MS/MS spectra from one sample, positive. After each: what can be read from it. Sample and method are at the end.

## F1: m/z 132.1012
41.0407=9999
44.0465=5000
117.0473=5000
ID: Tentative composition C6H14NO2+. Much of the strong signal is not assigned to this ion. The spectrum may be mixed. It comes off at 202 s.

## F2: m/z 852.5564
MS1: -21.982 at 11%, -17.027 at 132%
575.5029=9999 [C37H67O4+]
575.5198=7499
653.5316=5000
415.2890=2500
575.4523=2500 [C32H63O8+]
653.5460=2500 [C36H78O7P+]
667.5043=2500
667.5588=2500 [C37H80O7P+]
ID: Tentative composition C43H83NO13P+. It comes off at 202 s.

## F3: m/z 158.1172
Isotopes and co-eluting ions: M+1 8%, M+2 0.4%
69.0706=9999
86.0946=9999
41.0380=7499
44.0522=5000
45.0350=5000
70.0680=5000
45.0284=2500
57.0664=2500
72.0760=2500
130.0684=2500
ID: Ion formula C8H16NO2+; adduct and structure open. Much of the strong signal is not assigned to this ion. It comes off at 203 s.

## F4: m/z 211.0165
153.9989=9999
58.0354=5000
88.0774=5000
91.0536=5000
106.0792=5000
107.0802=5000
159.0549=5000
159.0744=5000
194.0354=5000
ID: Tentative composition C8H7N2O3S+. This ion alone may not settle the call. Much of the strong signal is not assigned to this ion. It comes off at 203 s.

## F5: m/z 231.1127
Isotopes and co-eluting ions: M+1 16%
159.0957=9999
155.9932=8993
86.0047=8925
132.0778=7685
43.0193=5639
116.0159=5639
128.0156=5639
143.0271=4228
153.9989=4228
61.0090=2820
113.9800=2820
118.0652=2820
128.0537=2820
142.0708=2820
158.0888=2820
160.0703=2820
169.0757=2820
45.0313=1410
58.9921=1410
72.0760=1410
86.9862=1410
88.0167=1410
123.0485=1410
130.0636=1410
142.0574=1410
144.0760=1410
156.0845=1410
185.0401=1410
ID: Small ions: 118.0652 C8H8N+. Formula: undetermined. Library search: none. It comes off at 203 s.

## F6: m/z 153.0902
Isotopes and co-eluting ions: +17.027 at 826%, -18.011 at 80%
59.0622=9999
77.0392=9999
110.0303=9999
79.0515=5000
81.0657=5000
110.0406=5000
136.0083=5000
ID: Tentative composition C9H13O2+. This ion alone may not settle the call. Much of the strong signal is not assigned to this ion. It comes off at 203 s.

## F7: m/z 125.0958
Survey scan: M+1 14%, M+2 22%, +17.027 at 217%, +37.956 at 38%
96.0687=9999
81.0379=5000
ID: Tentative composition C8H13O+. This ion alone may not settle the call. Much of the strong signal is not assigned to this ion. It comes off at 204 s.

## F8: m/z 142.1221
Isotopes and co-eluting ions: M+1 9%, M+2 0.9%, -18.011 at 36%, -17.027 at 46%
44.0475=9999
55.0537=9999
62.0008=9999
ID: Ion formula C8H16NO+; adduct and structure open. A better scan would help confirm this. Much of the strong signal is not assigned to this ion. It comes off at 204 s.

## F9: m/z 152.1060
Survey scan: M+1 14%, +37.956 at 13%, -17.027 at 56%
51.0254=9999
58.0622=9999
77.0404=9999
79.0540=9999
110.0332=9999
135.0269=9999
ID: Tentative composition C9H14NO+. Much of the strong signal is not assigned to this ion. It comes off at 204 s.

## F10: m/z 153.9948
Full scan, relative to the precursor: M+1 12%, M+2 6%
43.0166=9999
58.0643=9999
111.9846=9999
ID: Ion formula C6H4NO2S+; adduct and structure open. Possibly formed in the source. It comes off at 204 s.

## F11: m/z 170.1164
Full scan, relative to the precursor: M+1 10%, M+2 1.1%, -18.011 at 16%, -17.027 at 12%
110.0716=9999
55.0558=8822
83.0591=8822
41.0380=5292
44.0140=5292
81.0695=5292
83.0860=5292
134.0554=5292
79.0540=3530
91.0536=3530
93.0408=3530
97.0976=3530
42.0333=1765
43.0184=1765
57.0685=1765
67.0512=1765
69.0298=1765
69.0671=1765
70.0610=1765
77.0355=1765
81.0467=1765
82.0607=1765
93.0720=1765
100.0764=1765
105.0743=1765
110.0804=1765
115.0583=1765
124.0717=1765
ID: Tentative composition C9H16NO2+. Much of the strong signal is not assigned to this ion. It comes off at 204 s.

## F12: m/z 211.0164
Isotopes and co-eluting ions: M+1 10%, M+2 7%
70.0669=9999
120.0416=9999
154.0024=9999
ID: Ion formula C8H7N2O3S+; adduct and structure open. This ion alone may not settle the call. Much of the strong signal is not assigned to this ion. It comes off at 204 s.

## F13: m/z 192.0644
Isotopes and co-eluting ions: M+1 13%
146.0613=9999 [C9H8NO+]
91.0495=1941
118.0667=1941
119.0336=1941
117.0595=1294
119.0490=1294 [C8H7O+]
147.0292=1294
147.0394=1294
104.0497=647 [C7H6N+]
121.0799=647
128.0457=647
146.0205=647
147.0616=647
149.0433=647
174.0210=647
ID: [M+H]+ of C10H9NO3; a weak lead is 5-hydroxyindole-3-acetic acid, O=C(O)Cc1c[nH]c2ccc(O)cc12 or something close to it. A better scan would help confirm this. It comes off at 205 s.
Candidates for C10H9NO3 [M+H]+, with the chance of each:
  5-hydroxyindole-3-acetic acid, O=C(O)Cc1c[nH]c2ccc(O)cc12, p=0.21
  other, p=0.79

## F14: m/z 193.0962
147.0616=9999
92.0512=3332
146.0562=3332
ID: Tentative composition C10H13N2O2+. This ion alone may not settle the call. Much of the strong signal is not assigned to this ion. The spectrum may be mixed. It comes off at 206 s.

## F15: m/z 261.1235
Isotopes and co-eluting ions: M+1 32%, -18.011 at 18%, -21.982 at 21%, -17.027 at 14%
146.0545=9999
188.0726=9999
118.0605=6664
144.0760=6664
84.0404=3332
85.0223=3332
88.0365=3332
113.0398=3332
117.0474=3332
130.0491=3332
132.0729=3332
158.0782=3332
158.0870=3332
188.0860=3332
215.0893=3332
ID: Tentative composition C14H17N2O3+. A better scan would help confirm this. Much of the strong signal is not assigned to this ion. It comes off at 206 s.

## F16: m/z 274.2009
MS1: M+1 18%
85.0275=9999 [C4H5O2+]
60.0817=630 [C3H10N+]
102.0853=630
144.1030=630 [C7H14NO2+]
256.2712=630
274.2018=630 [precursor]
ID: Tentative composition C14H28NO4+. Class: Fatty Acyls. It comes off at 206 s.

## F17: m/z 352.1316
160.0418=9999 [C6H10NO2S+]
217.0702=3291
114.0325=2634
176.0624=2634
114.0475=1975
116.0719=1975 [C5H10NO2+]
202.0279=1975 [C6H8N3O3S+]
335.1101=1975
220.0514=1317
70.0598=659
91.0495=659 [C2H7N2O2+]
91.0576=659 [C4H11S+]
98.0608=659 [C5H8NO+]
120.0754=659 [C3H10N3O2+]
171.0512=659
185.0591=659
199.0470=659
203.0739=659 [C9H15O3S+]
217.0847=659 [C13H13O3+]
256.0756=659 [C10H14N3O3S+]
306.2640=659
306.2861=659
317.1024=659
ID: Ion formula C16H22N3O4S+; adduct and structure open. A better scan would help confirm this. It comes off at 206 s.
Candidates, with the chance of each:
  Penicillin G, CC1(C)SC2C(NC(=O)Cc3ccccc3)C(=O)N2C1C(=O)O as [M+NH4]+, p=0.21
  Epicillin, CC1(C)SC2C(NC(=O)C(N)C3=CCC=CC3)C(=O)N2C1C(=O)O as [M+H]+, p=0.09
  CC(C)(S)C1C(=O)OC2C(NC(=O)Cc3ccccc3)C(=O)N21 as [M+NH4]+, p=0.04
  other, p=0.66

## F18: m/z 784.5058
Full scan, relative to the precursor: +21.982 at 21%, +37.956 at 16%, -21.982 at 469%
784.5046=9999 [precursor]
599.5045=7499 [C39H67O4+]
599.5286=5000
643.5585=5000
184.0760=2500 [C12H10NO+]
207.9934=2500
550.5704=2500
577.4940=2500
ID: Tentative composition C42H75NO10P+. It comes off at 206 s.

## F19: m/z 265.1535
120.0785=9999
136.0624=8676
114.0311=2710
56.0487=2032 [C3H6N+]
114.0491=2032
61.0090=1355
72.0831=1355
82.0339=1355
82.0645=1355 [C5H8N+]
100.0763=1355 [C5H10NO+]
114.0581=1355
116.0159=1355
162.0212=1355
68.0467=677
72.0414=677
77.0379=677 [C6H5+]
100.0342=677
102.0555=677 [C4H8NO2+]
103.0516=677
112.0381=677 [C5H6NO2+]
130.0652=677 [C9H8N+]
144.0136=677
144.0541=677
160.0899=677
174.0267=677
178.0651=677
188.0707=677 [C11H10NO2+]
189.0645=677
ID: Tentative composition C14H21N2O3+. A better scan would help confirm this. The spectrum may be mixed. It comes off at 206 s.

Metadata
Organism: Homo sapiens
Instrument: ABI Sciex 6600 TripleTOF
Study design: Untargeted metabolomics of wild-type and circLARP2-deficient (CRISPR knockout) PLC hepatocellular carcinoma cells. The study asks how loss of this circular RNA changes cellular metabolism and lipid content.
Material: Cultured cells
Genotype: wild type
Strain: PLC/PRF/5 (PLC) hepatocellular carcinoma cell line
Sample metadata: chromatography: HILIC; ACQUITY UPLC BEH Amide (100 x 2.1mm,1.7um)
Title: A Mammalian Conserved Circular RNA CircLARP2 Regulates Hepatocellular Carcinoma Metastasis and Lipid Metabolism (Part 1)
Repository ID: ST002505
